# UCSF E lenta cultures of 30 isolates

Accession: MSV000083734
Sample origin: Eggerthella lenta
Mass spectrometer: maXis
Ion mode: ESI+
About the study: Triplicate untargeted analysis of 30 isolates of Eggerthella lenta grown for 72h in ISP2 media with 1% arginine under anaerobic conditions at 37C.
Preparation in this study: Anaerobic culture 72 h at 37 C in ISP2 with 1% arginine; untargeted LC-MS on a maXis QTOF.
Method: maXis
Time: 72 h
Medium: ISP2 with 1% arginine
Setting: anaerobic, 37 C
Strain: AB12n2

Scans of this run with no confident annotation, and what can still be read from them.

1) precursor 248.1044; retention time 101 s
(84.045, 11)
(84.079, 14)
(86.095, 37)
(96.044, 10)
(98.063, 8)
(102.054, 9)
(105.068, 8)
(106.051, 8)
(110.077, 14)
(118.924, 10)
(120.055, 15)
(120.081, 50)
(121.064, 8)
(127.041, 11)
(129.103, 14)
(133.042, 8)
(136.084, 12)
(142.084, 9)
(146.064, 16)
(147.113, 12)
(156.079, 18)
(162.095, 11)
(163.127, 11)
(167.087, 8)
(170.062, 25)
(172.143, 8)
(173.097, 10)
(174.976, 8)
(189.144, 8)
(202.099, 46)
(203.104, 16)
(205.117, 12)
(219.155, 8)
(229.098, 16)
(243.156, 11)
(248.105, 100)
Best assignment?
Precursor loses CH2O2 to 202.099. Small ions: 147.113 C6H15N2O2+, 120.081 C8H10N+, 102.054 C4H8NO2+, 84.045 C4H6NO+. Commonly read as 120.081 (phenylalanine immonium), 84.045 (glutamate or glutamine fragment), though other structures fit. No formula scored well. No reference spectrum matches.

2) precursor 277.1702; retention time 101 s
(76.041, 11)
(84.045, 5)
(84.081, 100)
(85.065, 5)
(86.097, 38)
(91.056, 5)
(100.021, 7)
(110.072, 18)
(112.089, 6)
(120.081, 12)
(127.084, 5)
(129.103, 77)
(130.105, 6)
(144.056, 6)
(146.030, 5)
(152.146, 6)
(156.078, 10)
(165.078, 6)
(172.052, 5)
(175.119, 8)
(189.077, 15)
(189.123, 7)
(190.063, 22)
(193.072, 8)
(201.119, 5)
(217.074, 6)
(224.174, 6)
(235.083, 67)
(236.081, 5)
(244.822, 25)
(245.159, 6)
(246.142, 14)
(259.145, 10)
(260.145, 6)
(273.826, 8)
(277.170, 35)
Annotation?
Small ions: 129.103 C6H13N2O+, 120.081 C8H10N+, 86.097 C5H12N+, 84.081 C5H10N+. Commonly read as 86.097 (leucine or isoleucine immonium), 84.081 (lysine or pipecolate immonium), though other structures fit. No formula scored well. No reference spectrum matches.

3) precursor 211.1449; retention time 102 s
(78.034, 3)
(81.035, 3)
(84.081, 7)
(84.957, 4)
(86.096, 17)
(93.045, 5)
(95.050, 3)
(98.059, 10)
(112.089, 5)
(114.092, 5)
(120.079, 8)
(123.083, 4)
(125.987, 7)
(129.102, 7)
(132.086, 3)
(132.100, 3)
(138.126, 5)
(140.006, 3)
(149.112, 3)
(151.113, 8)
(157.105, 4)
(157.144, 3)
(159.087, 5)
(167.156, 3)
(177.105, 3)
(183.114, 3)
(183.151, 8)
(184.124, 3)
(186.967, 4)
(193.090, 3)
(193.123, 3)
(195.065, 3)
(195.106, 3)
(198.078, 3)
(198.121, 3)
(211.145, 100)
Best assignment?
Ion formula probably C11H19N2O2+.

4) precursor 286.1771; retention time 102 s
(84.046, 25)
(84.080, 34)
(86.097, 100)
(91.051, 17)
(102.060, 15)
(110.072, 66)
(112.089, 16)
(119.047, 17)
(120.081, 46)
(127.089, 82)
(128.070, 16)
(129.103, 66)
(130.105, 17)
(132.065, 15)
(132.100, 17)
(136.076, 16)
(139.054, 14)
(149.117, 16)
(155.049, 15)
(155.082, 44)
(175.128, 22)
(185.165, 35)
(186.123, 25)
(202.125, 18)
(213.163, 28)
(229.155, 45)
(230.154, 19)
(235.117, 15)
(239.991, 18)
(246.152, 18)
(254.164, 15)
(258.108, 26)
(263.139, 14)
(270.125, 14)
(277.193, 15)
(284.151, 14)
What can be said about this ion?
Ion formula probably C13H24N3O4+.
Fragment ions: 84.080 = C5H10N+ | 86.097 = C5H12N+ | 91.051 = C2H7N2O2+ | 110.072 = C5H8N3+ | 119.047 = C6H5N3+• | 120.081 = C8H10N+ | 128.070 = C6H10NO2+ | 129.103 = C6H13N2O+ | 136.076 = C8H10NO+ | 139.054 = C11H7+ | 149.117 = C7H17O3+ | 155.049 = C11H7O+ | 155.082 = C7H11N2O2+ | 185.165 = C10H21N2O+ | 186.123 = C8H16N3O2+ | 229.155 = C11H21N2O3+

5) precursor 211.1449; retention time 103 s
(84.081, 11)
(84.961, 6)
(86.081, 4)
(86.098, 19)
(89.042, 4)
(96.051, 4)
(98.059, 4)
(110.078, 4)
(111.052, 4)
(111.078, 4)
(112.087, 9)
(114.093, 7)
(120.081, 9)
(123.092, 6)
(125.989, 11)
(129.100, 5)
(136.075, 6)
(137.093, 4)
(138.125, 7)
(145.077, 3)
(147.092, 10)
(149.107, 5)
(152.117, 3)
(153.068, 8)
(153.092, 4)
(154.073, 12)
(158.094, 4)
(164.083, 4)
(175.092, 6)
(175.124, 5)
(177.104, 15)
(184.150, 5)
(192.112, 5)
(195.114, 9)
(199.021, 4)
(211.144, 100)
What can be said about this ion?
Ion formula probably C11H19N2O2+.

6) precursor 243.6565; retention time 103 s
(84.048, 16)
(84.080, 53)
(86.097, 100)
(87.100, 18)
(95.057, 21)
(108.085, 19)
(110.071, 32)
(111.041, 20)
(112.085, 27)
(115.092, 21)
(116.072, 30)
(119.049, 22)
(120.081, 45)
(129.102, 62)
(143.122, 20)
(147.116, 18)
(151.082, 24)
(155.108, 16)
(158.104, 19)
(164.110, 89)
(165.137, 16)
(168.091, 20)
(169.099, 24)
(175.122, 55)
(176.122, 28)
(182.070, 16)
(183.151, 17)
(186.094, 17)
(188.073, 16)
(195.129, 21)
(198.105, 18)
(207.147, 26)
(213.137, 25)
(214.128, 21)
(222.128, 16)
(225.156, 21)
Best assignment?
No formula scored well. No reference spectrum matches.

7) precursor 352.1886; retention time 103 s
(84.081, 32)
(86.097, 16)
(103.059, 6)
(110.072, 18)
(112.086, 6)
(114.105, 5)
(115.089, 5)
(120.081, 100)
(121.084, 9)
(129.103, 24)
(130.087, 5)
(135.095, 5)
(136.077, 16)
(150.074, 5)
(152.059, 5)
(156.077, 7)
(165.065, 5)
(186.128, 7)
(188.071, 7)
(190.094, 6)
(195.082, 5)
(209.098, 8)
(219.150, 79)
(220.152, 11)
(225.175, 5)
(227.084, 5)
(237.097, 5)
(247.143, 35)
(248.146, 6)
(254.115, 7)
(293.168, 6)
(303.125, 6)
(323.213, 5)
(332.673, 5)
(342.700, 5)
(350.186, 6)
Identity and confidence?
Likely formula C17H25N3O5 ([M+H]+, ion C17H26N3O5+).
Fragment ions: 84.081 = C5H10N+ | 86.097 = C5H12N+ | 110.072 = C5H8N3+ | 112.086 = C5H10N3+ | 120.081 = C8H10N+ | 129.103 = C6H13N2O+ | 130.087 = C6H12NO2+ | 136.077 = C8H10NO+ | 156.077 = C6H10N3O2+ | 186.128 = C13H16N+ | 188.071 = C11H10NO2+ | 195.082 = C14H11O+ | 219.150 = C13H19N2O+ | 247.143 = C14H19N2O2+
Structure candidates for C17H25N3O5 [M+H]+, most likely first: Phe-Val-Ser, CC(C)C(NC(=O)C(N)Cc1ccccc1)C(=O)NC(CO)C(=O)O (0.29) | Phe-Ser-Val, CC(C)C(NC(=O)C(CO)NC(=O)C(N)Cc1ccccc1)C(=O)O (0.16) | Val-Phe-Ser, CC(C)C(N)C(=O)NC(Cc1ccccc1)C(=O)NC(CO)C(=O)O (0.05) | none of these (0.50)

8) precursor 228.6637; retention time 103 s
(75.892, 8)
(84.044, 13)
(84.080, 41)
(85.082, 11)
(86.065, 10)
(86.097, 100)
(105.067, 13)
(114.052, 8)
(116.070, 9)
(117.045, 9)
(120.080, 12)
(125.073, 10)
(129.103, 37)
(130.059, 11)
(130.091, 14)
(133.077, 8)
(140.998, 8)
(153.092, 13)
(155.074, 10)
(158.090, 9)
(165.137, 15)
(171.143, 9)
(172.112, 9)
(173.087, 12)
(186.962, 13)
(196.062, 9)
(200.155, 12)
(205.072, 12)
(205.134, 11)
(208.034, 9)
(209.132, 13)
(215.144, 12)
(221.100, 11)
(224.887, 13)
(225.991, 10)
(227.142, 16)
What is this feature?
No formula scored well. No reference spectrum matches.
